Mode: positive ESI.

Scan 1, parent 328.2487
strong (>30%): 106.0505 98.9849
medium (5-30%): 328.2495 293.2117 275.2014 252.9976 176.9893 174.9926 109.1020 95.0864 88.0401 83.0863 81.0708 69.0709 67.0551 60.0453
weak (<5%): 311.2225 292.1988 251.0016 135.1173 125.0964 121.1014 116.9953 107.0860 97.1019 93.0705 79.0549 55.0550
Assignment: Likely formula C18H33NO4 ([M+H]+, ion C18H34NO4+). Likely class: Carboxylic acids and derivatives. Eluted at 14.9 min.
Peaks:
- 60.0453 C2H6NO+
- 67.0551 C5H7+
- 69.0709 C5H9+
- 81.0708 C6H9+
- 83.0863 C6H11+
- 88.0401 C3H6NO2+
- 93.0705 C7H9+
- 95.0864 C7H11+
- 97.1019 C7H13+
- 106.0505 C3H8NO3+
- 109.1020 C8H13+
- 121.1014 C9H13+
- 275.2014 C18H27O2+ (2 H2O + NH3 lost)
- 328.2495 C18H34NO4+ precursor

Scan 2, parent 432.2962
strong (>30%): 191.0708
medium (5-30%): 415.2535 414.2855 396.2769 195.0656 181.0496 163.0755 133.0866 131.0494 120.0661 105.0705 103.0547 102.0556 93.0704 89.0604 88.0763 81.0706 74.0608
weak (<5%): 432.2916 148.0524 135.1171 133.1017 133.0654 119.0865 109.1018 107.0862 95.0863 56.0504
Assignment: Likely formula C22H41NO7 ([M+H]+, ion C22H42NO7+). Likely class: Carboxylic acids and derivatives. This scan alone may not settle the call. Eluted at 14.9 min.
Peaks:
- 56.0504 C3H6N+
- 74.0608 C3H8NO+
- 81.0706 C6H9+
- 88.0763 C4H10NO+
- 89.0604 C4H9O2+
- 93.0704 C7H9+
- 102.0556 C4H8NO2+
- 103.0547 C8H7+
- 105.0705 C8H9+
- 107.0862 C8H11+
- 109.1018 C8H13+
- 119.0865 C9H11+
- 120.0661 C4H10NO3+
- 131.0494 C9H7O+
- 133.0654 C9H9O+
- 133.0866 C6H13O3+
- 133.1017 C10H13+
- 135.1171 C10H15+
- 163.0755 C10H11O2+
- 181.0496 C9H9O4+
- 191.0708 C11H11O3+
- 195.0656 C10H11O4+
- 396.2769 C22H38NO5+ (2 H2O lost)

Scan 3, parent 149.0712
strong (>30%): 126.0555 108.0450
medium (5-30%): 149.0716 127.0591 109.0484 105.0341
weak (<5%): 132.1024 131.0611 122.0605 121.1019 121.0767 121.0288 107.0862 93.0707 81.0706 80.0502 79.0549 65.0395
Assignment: Best ion formula, uncertain: C8H9N2O+. Much of the strong signal is not assigned to this ion. Eluted at 15.0 min.

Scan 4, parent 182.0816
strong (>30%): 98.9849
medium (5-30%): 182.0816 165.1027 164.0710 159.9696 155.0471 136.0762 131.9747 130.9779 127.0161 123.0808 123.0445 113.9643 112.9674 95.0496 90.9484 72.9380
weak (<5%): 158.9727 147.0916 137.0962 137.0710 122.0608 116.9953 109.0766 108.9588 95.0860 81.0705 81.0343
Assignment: Best ion formula, uncertain: C9H12NO3+. This spectrum alone may not be enough to confirm it. Much of the strong signal is not assigned to this ion. Eluted at 14.9 min.

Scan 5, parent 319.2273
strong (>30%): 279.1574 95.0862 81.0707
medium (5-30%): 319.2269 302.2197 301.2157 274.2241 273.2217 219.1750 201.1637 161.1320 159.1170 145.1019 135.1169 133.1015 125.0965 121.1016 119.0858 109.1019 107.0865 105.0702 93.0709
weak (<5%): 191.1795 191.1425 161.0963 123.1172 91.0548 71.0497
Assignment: Ion formula C20H31O3+; adduct and structure open. Eluted at 15.0 min.
Peaks:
- 71.0497 C4H7O+
- 81.0707 C6H9+
- 91.0548 C7H7+
- 93.0709 C7H9+
- 95.0862 C7H11+
- 105.0702 C8H9+
- 107.0865 C8H11+
- 109.1019 C8H13+
- 119.0858 C9H11+
- 121.1016 C9H13+
- 123.1172 C9H15+
- 125.0965 C8H13O+
- 133.1015 C10H13+
- 135.1169 C10H15+
- 145.1019 C11H13+
- 159.1170 C12H15+
- 161.0963 C11H13O+
- 219.1750 C15H23O+
- 319.2269 C20H31O3+ precursor

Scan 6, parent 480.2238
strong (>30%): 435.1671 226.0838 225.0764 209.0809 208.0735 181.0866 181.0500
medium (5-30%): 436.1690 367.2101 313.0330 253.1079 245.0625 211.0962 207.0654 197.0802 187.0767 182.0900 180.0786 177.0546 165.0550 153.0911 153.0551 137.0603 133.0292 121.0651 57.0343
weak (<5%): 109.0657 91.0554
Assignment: Losses from the precursor: C2H7N to 435.1671. Low-mass fragments fit 153.0551 C8H9O3+, 121.0651 C8H9O+. Eluted at 15.1 min.

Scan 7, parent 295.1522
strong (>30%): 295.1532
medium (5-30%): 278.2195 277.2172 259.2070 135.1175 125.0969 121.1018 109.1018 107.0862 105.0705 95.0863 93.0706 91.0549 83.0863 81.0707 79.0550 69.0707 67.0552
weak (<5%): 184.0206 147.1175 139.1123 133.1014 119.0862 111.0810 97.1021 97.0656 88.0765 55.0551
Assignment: Best ion formula, uncertain: C14H24NaO5+. Eluted at 14.9 min.
Peaks:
- 55.0551 C4H7+
- 67.0552 C5H7+
- 69.0707 C5H9+
- 79.0550 C6H7+
- 81.0707 C6H9+
- 83.0863 C6H11+
- 91.0549 C7H7+
- 93.0706 C7H9+
- 95.0863 C7H11+
- 97.0656 C6H9O+
- 97.1021 C7H13+
- 105.0705 C8H9+
- 107.0862 C8H11+
- 109.1018 C8H13+
- 111.0810 C7H11O+
- 119.0862 C9H11+
- 121.1018 C9H13+
- 125.0969 C8H13O+
- 133.1014 C10H13+
- 135.1175 C10H15+
- 139.1123 C9H15O+
- 147.1175 C11H15+
- 295.1532 C14H24NaO5+ precursor

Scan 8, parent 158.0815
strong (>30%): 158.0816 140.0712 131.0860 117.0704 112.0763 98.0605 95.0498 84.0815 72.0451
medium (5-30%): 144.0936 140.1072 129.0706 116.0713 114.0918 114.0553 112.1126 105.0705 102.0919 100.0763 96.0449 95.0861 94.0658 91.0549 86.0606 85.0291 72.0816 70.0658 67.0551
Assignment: Likely formula C7H11NO3 ([M+H]+, ion C7H12NO3+). Eluted at 15.0 min.
Peaks:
- 67.0551 C5H7+ (C2H5NO3 lost)
- 70.0658 C4H8N+ (C3H4O3 lost)
- 72.0451 C3H6NO+ (C4H6O2 lost)
- 72.0816 C4H10N+ (C3H2O3 lost)
- 84.0815 C5H10N+ (C2H2O3 lost)
- 85.0291 C4H5O2+ (C3H7NO lost)
- 86.0606 C4H8NO+ (C3H4O2 lost)
- 94.0658 C6H8N+ (CH2O2 + H2O lost)
- 95.0498 C6H7O+ (CH5NO2 lost)
- 96.0449 C5H6NO+ (C2H6O2 lost)
- 98.0605 C5H8NO+ (C2H4O2 lost)
- 100.0763 C5H10NO+ (C2H2O2 lost)
- 102.0919 C5H12NO+ (C2O2 lost)
- 112.0763 C6H10NO+ (CH2O2 lost)
- 114.0553 C5H8NO2+ (C2H4O lost)
- 114.0918 C6H12NO+ (CO2 lost)
- 116.0713 C5H10NO2+ (C2H2O lost)
- 140.0712 C7H10NO2+ (H2O lost)
- 158.0816 C7H12NO3+ precursor

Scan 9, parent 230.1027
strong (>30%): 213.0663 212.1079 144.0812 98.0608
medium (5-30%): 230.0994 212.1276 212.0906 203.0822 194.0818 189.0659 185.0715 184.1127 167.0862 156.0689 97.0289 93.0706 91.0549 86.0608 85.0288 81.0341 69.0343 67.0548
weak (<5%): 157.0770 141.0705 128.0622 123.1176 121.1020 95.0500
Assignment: Ion formula C10H16NO5+; adduct and structure open. Eluted at 14.9 min.

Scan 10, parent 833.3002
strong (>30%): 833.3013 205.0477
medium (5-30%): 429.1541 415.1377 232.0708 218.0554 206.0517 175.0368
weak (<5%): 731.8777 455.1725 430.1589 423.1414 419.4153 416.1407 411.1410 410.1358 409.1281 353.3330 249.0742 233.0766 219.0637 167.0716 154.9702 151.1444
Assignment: Tentatively COc1cc(C(O)C(CO)Oc2c(OC)cc(C(O)C(CO)Oc3c(OC)cc(C4Oc5c(OC)cc(C=CCO)cc5C4CO)cc3OC)cc2OC)ccc1O or a related isomer (C42H50O16, [M+Na]+). Eluted at 15.0 min.
Peaks:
- 175.0368 C8H8NaO3+
- 205.0477 C9H10NaO4+
- 218.0554 C10H11NaO4+•
- 409.1281 C21H22NaO7+
- 415.1377 C20H24NaO8+
- 423.1414 C31H19O2+
- 429.1541 C21H26NaO8+
- 455.1725 C25H27O8+
- 833.3013 C42H50NaO16+ precursor
Structure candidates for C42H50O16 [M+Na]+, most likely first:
- COc1cc(C(O)C(CO)Oc2c(OC)cc(C(O)C(CO)Oc3c(OC)cc(C4Oc5c(OC)cc(C=CCO)cc5C4CO)cc3OC)cc2OC)ccc1O: 0.31
- COc1cc(C(O)C(CO)Oc2c(OC)cc(C3OCC4C(c5cc(OC)c(OC(CO)C(O)c6ccc(O)c(OC)c6)c(OC)c5)OCC34)cc2OC)ccc1O: 0.05
- Phyllostadimer A, COc1cc(C(O)C2COC(c3cc(OC)c(O)c(OC)c3)C(C3COC(C(O)c4ccc(O)c(OC)c4)COC3c3cc(OC)c(O)c(OC)c3)CO2)ccc1O: 0.04
- COc1cc(C(O)C(CO)Oc2c(OC)cc(C3OCC4C(c5cc(OC)c(OC(CO)C(O)c6cccc(O)c6OC)c(OC)c5)OCC34)cc2OC)ccc1O: 0.04
- not listed: 0.56

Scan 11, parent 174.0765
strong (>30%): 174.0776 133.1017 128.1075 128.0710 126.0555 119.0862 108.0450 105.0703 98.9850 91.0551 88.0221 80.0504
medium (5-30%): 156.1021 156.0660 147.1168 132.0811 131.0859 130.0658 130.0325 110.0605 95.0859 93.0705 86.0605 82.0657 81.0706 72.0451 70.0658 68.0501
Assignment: Best ion formula, uncertain: C7H12NO4+. Eluted at 14.9 min.

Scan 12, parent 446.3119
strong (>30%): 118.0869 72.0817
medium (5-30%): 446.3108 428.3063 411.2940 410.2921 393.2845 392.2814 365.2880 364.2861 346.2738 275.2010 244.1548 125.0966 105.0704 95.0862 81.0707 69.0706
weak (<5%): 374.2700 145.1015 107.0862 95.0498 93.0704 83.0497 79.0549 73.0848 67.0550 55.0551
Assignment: Likely formula C23H43NO7 ([M+H]+, ion C23H44NO7+). Eluted at 15.1 min.
Peaks:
- 55.0551 C4H7+
- 69.0706 C5H9+
- 72.0817 C4H10N+
- 81.0707 C6H9+
- 95.0862 C7H11+
- 105.0704 C8H9+
- 118.0869 C5H12NO2+
- 125.0966 C8H13O+
- 145.1015 C11H13+
- 244.1548 C12H22NO4+
- 364.2861 C22H38NO3+ (CH6O4 lost)
- 392.2814 C23H38NO4+ (3 H2O lost)
- 410.2921 C23H40NO5+ (2 H2O lost)
- 446.3108 C23H44NO7+ precursor

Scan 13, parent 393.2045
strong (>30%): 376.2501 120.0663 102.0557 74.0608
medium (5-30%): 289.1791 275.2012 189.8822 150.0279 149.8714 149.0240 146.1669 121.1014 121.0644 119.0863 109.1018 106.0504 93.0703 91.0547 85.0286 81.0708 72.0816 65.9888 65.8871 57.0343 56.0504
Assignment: Low-mass fragments fit 121.1014 C9H13+, 120.0663 C4H10NO3+, 119.0863 C9H11+, 109.1018 C8H13+, 106.0504 C3H8NO3+, 102.0557 C4H8NO2+, 93.0703 C7H9+, 91.0547 C7H7+, 85.0286 C4H5O2+, 81.0708 C6H9+, 74.0608 C3H8NO+, 72.0816 C4H10N+, 57.0343 C3H5O+. Possible markers: 91.0547 (benzyl or tropylium). Eluted at 15.1 min.

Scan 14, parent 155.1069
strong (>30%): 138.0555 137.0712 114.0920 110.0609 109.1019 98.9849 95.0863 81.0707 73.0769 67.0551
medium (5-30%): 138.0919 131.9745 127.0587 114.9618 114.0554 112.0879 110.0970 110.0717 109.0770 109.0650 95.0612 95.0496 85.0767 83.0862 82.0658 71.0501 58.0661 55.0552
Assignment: Losses from the precursor: CH2O2 to 109.1019, C2H6O to 109.0650, C2H4O2 to 95.0863. Low-mass fragments fit 114.0920 C6H12NO+, 112.0879 C5H10N3+, 110.0970 C7H12N+, 110.0717 C5H8N3+, 110.0609 C6H8NO+, 109.1019 C8H13+, 109.0770 C6H9N2+, 109.0650 C7H9O+, 95.0863 C7H11+, 95.0612 C5H7N2+, 95.0496 C6H7O+, 85.0767 C4H9N2+, 83.0862 C6H11+, 82.0658 C5H8N+, 81.0707 C6H9+. Possible markers: 110.0717 (histidine immonium). Eluted at 15.1 min.

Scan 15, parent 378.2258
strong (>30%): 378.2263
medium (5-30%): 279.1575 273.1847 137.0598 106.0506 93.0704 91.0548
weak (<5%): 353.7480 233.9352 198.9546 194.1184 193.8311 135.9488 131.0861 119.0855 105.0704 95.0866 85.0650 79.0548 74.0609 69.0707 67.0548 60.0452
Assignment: Likely formula C19H33NO5 ([M+Na]+, ion C19H33NNaO5+). Likely class: Carboxylic acids and derivatives. Another ion of the same compound would help confirm this. Eluted at 14.9 min.
Peaks:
- 60.0452 C2H6NO+
- 67.0548 C5H7+
- 69.0707 C5H9+
- 74.0609 C3H8NO+
- 79.0548 C6H7+
- 85.0650 C5H9O+
- 91.0548 C7H7+
- 93.0704 C7H9+
- 95.0866 C7H11+
- 105.0704 C8H9+
- 106.0506 C3H8NO3+
- 119.0855 C9H11+
- 131.0861 C10H11+
- 137.0598 C8H9O2+
- 194.1184 C11H16NO2+
- 273.1847 C16H26NaO2+
- 279.1575 C14H24NaO4+ (C5H9NO lost)
- 378.2263 C19H33NNaO5+ precursor

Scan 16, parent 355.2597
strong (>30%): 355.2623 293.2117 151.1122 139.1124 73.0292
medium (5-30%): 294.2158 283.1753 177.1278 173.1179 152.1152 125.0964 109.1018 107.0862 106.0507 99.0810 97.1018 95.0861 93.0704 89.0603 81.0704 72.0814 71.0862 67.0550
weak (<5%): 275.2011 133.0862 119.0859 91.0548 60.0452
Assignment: Best ion formula, uncertain: C19H35N2O4+. Eluted at 14.9 min.
Peaks:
- 67.0550 C5H7+
- 71.0862 C5H11+
- 72.0814 C4H10N+
- 73.0292 C3H5O2+
- 81.0704 C6H9+
- 93.0704 C7H9+
- 95.0861 C7H11+
- 97.1018 C7H13+
- 99.0810 C6H11O+
- 106.0507 C3H8NO3+
- 107.0862 C8H11+
- 109.1018 C8H13+
- 125.0964 C8H13O+
- 139.1124 C9H15O+
- 151.1122 C10H15O+
- 173.1179 C9H17O3+
- 177.1278 C12H17O+
- 355.2623 C19H35N2O4+ precursor

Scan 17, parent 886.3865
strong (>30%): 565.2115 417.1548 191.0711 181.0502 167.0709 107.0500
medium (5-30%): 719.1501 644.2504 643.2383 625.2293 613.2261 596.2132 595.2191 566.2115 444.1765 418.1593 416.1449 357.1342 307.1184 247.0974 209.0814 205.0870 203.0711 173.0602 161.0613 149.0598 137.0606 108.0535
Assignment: Low-mass fragments fit 137.0606 C8H9O2+, 107.0500 C7H7O+. Eluted at 14.9 min.

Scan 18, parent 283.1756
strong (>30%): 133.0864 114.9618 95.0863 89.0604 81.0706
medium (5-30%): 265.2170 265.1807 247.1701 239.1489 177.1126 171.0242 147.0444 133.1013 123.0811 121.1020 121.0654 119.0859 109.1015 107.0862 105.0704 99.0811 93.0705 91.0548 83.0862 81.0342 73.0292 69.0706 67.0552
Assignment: Best ion formula, uncertain: C12H27O7+. This spectrum alone may not be enough to confirm it. Eluted at 15.0 min.
Peaks:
- 67.0552 C5H7+
- 69.0706 C5H9+
- 73.0292 C3H5O2+
- 81.0342 C5H5O+
- 81.0706 C6H9+
- 83.0862 C6H11+
- 89.0604 C4H9O2+
- 91.0548 C7H7+
- 93.0705 C7H9+
- 95.0863 C7H11+
- 99.0811 C6H11O+
- 105.0704 C8H9+
- 107.0862 C8H11+
- 109.1015 C8H13+
- 119.0859 C9H11+
- 121.0654 C8H9O+
- 121.1020 C9H13+
- 123.0811 C8H11O+
- 133.0864 C6H13O3+
- 133.1013 C10H13+
- 177.1126 C8H17O4+
Structure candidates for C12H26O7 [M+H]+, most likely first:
- Hexaethylene glycol, OCCOCCOCCOCCOCCOCCO: 0.25
- not listed: 0.75

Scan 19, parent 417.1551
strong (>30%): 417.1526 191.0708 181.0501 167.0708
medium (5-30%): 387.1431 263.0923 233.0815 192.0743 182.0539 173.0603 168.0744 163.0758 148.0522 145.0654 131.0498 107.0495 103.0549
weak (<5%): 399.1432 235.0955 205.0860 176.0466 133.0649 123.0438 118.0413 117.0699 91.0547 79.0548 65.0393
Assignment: Low-mass fragments fit 107.0495 C7H7O+, 103.0549 C8H7+. Eluted at 14.9 min.

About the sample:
Sample origin: Cyrtopodium glutiniferum
Mass spectrometer: Q Exactive Plus
Preparation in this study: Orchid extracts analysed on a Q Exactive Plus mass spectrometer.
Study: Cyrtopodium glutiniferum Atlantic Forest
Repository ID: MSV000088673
